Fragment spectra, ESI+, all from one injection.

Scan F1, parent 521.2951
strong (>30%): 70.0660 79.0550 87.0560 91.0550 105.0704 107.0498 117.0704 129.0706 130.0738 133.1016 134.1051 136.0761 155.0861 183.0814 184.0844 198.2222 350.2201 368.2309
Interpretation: Low-mass fragments fit 155.0861 C12H11+, 136.0761 C8H10NO+, 133.1016 C10H13+, 129.0706 C10H9+, 117.0704 C9H9+, 107.0498 C7H7O+, 105.0704 C8H9+, 91.0550 C7H7+, 87.0560 C3H7N2O+, 79.0550 C6H7+. Often a marker: 136.0761 (tyrosine immonium), 91.0550 (benzyl or tropylium); isomers are possible. Eluted at 14.0 min.

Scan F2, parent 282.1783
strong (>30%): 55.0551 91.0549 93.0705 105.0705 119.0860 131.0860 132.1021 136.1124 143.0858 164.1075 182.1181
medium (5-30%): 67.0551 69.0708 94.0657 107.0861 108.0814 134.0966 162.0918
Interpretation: Low-mass fragments fit 132.1021 C6H14NO2+. Eluted at 14.1 min.

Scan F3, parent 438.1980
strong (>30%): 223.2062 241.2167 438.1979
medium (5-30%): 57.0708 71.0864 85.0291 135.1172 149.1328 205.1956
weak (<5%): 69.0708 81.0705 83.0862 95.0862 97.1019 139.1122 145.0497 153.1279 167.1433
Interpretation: Formula candidates: C18H32NO11+ 0.88. Assuming C18H32NO11+: assigned ions: 241.2167 C15H29O2+, 223.2062 C15H27O+, 205.1956 C15H25+, 167.1433 C11H19O+, 153.1279 C10H17O+, 149.1328 C11H17+, 145.0497 C6H9O4+, 139.1122 C9H15O+, 135.1172 C10H15+, 97.1019 C7H13+, 95.0862 C7H11+, 85.0291 C4H5O2+, 83.0862 C6H11+, 81.0705 C6H9+, 71.0864 C5H11+, 69.0708 C5H9+, 57.0708 C4H9+. Eluted at 14.1 min.

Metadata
Sample origin: Bacillus amyloliquefaciens
Acquired on: Q Exactive
Preparation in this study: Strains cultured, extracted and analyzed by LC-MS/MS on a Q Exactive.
Strain: GZYCT-4
Study: Tiny Earth JGI strains Batch 1
